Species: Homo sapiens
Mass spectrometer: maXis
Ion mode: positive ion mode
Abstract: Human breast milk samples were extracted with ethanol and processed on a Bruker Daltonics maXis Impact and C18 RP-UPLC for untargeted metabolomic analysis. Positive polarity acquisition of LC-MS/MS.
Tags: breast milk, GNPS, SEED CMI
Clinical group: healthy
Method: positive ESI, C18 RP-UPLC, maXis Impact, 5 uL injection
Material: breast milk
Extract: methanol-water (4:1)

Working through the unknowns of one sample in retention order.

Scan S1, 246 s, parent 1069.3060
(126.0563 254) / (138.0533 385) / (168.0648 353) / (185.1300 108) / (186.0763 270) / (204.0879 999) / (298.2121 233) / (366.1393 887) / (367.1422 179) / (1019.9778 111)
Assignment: Formula: undetermined. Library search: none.

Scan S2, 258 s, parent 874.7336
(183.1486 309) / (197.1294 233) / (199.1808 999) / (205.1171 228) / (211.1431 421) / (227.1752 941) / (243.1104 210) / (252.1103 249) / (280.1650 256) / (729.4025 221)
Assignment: Formula: undetermined. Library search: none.

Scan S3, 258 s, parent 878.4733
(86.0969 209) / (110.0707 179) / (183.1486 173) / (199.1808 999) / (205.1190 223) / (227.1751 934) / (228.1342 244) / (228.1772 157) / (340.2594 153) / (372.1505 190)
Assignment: Fragments with one fitting formula: 110.0707 C5H8N3+, 86.0969 C5H12N+. Formula: undetermined. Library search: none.

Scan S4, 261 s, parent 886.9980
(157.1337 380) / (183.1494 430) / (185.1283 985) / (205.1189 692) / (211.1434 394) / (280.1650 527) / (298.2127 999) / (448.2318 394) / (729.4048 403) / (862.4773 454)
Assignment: Fragments with one fitting formula: 157.1337 C8H17N2O+. Formula: undetermined. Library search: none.

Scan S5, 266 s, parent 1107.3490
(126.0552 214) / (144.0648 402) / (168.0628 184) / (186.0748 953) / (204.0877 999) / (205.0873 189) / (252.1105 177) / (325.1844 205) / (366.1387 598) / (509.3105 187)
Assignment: Fragments with one fitting formula: 144.0648 C6H10NO3+, 126.0552 C6H8NO2+. Formula: undetermined. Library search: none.

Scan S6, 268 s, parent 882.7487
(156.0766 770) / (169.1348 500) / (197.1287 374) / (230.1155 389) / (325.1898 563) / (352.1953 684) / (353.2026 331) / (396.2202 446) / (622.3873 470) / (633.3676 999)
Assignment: Fragments with one fitting formula: 156.0766 C6H10N3O2+. Formula: undetermined. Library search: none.

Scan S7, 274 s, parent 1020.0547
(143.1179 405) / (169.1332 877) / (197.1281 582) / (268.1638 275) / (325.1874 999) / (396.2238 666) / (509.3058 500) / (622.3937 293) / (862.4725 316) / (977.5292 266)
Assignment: Fragments with one fitting formula: 143.1179 C7H15N2O+. Formula: undetermined. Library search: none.

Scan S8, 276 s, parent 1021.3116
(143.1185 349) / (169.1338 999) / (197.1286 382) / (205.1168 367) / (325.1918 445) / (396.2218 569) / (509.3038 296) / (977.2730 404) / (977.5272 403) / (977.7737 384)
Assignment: Fragments with one fitting formula: 169.1338 C9H17N2O+, 143.1185 C7H15N2O+. Formula: undetermined. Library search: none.

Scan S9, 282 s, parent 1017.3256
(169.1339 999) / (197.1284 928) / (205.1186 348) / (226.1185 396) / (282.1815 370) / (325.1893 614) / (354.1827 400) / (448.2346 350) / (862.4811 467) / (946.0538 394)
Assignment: Fragments with one fitting formula: 169.1339 C9H17N2O+. Formula: undetermined. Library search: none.

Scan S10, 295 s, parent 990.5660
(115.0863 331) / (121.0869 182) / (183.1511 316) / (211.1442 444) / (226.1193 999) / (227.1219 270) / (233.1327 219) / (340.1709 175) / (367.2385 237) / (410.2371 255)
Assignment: Fragments with one fitting formula: 115.0863 C5H11N2O+. Formula: undetermined. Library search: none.

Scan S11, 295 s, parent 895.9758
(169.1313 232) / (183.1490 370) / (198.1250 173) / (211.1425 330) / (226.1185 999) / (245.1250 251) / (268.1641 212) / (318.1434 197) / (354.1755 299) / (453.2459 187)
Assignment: Formula: undetermined. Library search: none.

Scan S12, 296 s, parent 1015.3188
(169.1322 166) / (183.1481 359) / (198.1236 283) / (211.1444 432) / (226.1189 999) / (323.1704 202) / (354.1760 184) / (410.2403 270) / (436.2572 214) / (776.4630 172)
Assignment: Formula: undetermined. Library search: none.

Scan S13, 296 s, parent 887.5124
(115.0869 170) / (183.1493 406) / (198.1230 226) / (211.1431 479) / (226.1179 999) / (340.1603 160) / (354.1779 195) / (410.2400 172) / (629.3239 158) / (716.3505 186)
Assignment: Fragments with one fitting formula: 115.0869 C5H11N2O+. Formula: undetermined. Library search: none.

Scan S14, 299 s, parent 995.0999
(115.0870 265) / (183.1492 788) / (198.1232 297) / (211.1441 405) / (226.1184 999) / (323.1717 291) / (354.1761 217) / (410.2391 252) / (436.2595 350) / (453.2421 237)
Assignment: Fragments with one fitting formula: 115.0870 C5H11N2O+. Formula: undetermined. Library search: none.

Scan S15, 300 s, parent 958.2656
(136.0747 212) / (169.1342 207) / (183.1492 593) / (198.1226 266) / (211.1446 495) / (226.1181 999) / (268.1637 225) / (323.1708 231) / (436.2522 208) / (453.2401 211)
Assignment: Fragments with one fitting formula: 169.1342 C9H17N2O+. Formula: undetermined. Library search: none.

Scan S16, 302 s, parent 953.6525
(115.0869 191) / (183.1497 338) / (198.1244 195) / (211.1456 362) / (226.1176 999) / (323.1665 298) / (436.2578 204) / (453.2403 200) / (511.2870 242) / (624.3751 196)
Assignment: Fragments with one fitting formula: 115.0869 C5H11N2O+. Formula: undetermined. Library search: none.

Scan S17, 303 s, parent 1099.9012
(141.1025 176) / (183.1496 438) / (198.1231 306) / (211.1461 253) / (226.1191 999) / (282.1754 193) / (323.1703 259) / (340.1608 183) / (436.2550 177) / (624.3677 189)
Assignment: Fragments with one fitting formula: 141.1025 C7H13N2O+. Formula: undetermined. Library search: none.

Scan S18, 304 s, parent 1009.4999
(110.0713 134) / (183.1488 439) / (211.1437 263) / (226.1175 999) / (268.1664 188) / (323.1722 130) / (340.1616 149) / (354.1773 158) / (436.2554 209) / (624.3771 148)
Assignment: Formula: undetermined. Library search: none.

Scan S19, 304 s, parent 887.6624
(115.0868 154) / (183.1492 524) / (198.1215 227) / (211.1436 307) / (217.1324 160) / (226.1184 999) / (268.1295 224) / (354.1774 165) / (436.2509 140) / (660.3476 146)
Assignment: Fragments with one fitting formula: 115.0868 C5H11N2O+. Formula: undetermined. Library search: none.

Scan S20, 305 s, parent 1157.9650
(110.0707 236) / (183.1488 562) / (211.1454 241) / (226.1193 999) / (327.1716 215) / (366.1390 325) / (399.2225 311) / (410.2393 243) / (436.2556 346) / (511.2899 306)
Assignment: Fragments with one fitting formula: 110.0707 C5H8N3+. Formula: undetermined. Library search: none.

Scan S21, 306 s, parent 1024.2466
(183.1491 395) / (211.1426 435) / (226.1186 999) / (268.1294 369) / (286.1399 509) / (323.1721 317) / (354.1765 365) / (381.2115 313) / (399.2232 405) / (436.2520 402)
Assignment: Formula: undetermined. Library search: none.

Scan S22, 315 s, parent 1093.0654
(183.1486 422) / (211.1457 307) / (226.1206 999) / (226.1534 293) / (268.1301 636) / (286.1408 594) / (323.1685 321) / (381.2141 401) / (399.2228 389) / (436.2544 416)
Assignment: Formula: undetermined. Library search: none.

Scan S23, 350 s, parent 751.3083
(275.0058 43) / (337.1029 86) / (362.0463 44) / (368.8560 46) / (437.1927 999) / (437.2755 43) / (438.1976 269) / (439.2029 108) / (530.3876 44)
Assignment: Tentative formulas, best first: C40H51N2O8S2+, score 0.36. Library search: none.

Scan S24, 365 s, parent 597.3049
(123.1155 87) / (135.1174 125) <C10H15+> / (153.1267 93) <C10H17O+> / (155.0079 106) / (161.1308 87) / (245.9594 91) / (254.1044 78) / (337.2722 999) <C21H37O3+> / (338.2798 403) / (439.0351 82)
Assignment: Tentatively the lipid LPI 18:2 (C27H49O12P, [M+H]+). (p = 0.61)

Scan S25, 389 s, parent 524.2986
(97.1007 82) <C7H13+> / (125.0945 107) / (247.0247 73) / (284.0798 85) / (330.8801 79) / (337.2710 82) / (339.2901 999) <C21H39O3+> / (340.2945 187) / (352.2917 123) / (373.1838 77)
Assignment: Best ion formula, uncertain: C24H47NO9P+. Class: Glycerophospholipids. (p = 0.80)

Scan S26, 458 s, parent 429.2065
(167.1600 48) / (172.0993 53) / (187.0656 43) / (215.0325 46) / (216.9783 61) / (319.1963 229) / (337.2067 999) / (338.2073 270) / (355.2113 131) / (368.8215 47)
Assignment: Formula: undetermined. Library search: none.

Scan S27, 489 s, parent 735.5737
(184.0737 298) <C9H12O4+•> / (185.0760 70) / (379.2826 999) / (380.2876 173)
Assignment: Best ion formula, uncertain: C42H80NaO8+. (p = 0.80)

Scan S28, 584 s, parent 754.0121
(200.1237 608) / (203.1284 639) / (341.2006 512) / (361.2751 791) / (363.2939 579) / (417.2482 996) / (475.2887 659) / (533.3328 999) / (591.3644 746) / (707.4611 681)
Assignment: Formula: undetermined. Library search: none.
